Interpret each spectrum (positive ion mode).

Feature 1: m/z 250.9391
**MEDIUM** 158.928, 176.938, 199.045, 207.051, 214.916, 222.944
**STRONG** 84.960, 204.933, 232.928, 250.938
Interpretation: Likely inorganic or metal-containing ion. It comes off at 0.2 min.

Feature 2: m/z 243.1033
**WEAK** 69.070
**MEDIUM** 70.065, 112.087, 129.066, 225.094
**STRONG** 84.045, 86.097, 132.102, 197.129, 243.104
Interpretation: Mass differences fit H2O to 225.094. By mass alone: 112.087 C5H10N3+, 69.070 C5H9+. It comes off at 0.5 min.

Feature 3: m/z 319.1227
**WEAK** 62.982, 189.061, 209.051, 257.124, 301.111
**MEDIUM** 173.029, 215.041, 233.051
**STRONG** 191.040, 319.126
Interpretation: Formula candidates: C15H19N4O2S+ (78% of fragment height). It comes off at 1.1 min.

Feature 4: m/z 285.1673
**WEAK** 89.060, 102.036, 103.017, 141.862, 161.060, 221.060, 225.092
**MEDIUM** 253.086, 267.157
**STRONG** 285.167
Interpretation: Mass differences fit H2O to 267.157. By mass alone: 89.060 C4H9O2+. It comes off at 1.6 min.

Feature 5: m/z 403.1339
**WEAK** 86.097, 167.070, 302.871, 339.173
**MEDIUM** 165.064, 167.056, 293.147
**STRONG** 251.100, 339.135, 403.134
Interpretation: By mass alone: 167.056 C6H7N4O2+, 86.097 C5H12N+. It comes off at 2.4 min.

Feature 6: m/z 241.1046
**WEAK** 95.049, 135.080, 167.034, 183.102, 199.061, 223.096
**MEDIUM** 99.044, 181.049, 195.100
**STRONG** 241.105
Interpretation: Best ion formula, uncertain: C10H18NaO5+. It comes off at 2.7 min.
Assigned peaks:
  m/z 95.049 C6H7O+
  m/z 99.044 C5H7O2+
  m/z 135.080 C9H11O+
  m/z 183.102 C10H15O3+
  m/z 195.100 C9H16NaO3+
  m/z 241.105 precursor

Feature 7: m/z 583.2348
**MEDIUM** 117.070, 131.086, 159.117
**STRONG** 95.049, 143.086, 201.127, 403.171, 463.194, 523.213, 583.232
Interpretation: Mass differences fit C2H4O2 to 523.213, C6H12O6 to 403.171. By mass alone: 159.117 C12H15+, 143.086 C11H11+, 131.086 C10H11+, 117.070 C9H9+, 95.049 C6H7O+. It comes off at 4.1 min.

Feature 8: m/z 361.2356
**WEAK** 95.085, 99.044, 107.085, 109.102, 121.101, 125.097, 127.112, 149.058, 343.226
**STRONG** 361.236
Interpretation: Best ion formula, uncertain: C22H33O4+. This scan alone may not settle the call. It comes off at 4.4 min.
Assigned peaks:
  m/z 95.085 C7H11+
  m/z 99.044 C5H7O2+
  m/z 107.085 C8H11+
  m/z 109.102 C8H13+
  m/z 121.101 C9H13+
  m/z 125.097 C8H13O+
  m/z 127.112 C8H15O+
  m/z 343.226 C22H31O3+
  m/z 361.236 precursor

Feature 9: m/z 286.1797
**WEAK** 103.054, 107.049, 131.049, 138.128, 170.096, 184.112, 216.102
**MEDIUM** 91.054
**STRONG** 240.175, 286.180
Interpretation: [M+H]+ of C18H23NO2; best candidate, uncertain: 2-(2-pentylpyrrol-1-yl)-3-phenylpropanoic acid, CCCCCc1cccn1C(Cc1ccccc1)C(=O)O. Class: Phenylpropanoic acids. It comes off at 5.3 min.
Assigned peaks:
  m/z 91.054 C7H7+
  m/z 103.054 C8H7+
  m/z 107.049 C7H7O+
  m/z 131.049 C9H7O+
  m/z 138.128 C9H16N+
  m/z 170.096 C12H12N+
  m/z 184.112 C13H14N+
  m/z 216.102 C13H14NO2+
  m/z 240.175 C17H22N+
  m/z 286.180 precursor
Chance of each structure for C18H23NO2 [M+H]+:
  2-(2-pentylpyrrol-1-yl)-3-phenylpropanoic acid, CCCCCc1cccn1C(Cc1ccccc1)C(=O)O 0.64
  not listed 0.36

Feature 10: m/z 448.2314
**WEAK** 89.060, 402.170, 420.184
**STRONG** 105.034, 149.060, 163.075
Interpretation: C24H34NO7+; most likely C24H30O7 as [M+NH4]+. No structure assigned. It comes off at 5.4 min.
Assigned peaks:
  m/z 105.034 C7H5O+
  m/z 149.060 C9H9O2+
  m/z 163.075 C10H11O2+

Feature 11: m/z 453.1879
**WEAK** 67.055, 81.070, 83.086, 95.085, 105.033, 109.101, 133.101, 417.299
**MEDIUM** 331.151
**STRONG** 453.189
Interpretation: Best ion formula, uncertain: C24H30NaO7+. It comes off at 5.4 min.
Assigned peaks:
  m/z 67.055 C5H7+
  m/z 81.070 C6H9+
  m/z 83.086 C6H11+
  m/z 95.085 C7H11+
  m/z 105.033 C7H5O+
  m/z 109.101 C8H13+
  m/z 133.101 C10H13+
  m/z 331.151 C17H24NaO5+
  m/z 453.189 precursor

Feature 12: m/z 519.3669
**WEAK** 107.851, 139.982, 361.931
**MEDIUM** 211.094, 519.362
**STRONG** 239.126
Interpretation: Best ion formula, uncertain: C29H52NaO6+. This scan alone may not settle the call. It comes off at 7.0 min.
Assigned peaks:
  m/z 211.094 C9H16NaO4+
  m/z 239.126 C11H20NaO4+
  m/z 519.362 precursor

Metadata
Organism or sample type: Homo sapiens
Mass spectrometer: Q Exactive
Preparation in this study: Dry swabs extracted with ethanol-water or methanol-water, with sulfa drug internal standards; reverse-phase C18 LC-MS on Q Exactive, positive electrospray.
Run details: clinical group: Staphylococcus aureus device infection; treatment: bacteriophage therapy with antibiotics; method: C18 reverse phase, positive ESI, Q Exactive; material: skin swab; extract: ethanol-water (1:1)
Study: Bacteriophage
MassIVE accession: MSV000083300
